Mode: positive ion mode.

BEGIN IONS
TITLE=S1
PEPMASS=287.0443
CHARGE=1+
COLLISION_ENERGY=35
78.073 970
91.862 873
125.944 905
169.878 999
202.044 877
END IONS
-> Reads as inorganic or metal-containing ion. Estimated probability 0.65. tR 8.7 min.

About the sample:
Organism or sample type: Homo sapiens
Acquired on: Thermo Orbitrap Fusion Lumos Tribrid
Sample: health: leukemia, short-term responder to CD19 CAR T therapy; treatment: untreated control; method: HILIC positive mode; material: CAR-T cells
Project: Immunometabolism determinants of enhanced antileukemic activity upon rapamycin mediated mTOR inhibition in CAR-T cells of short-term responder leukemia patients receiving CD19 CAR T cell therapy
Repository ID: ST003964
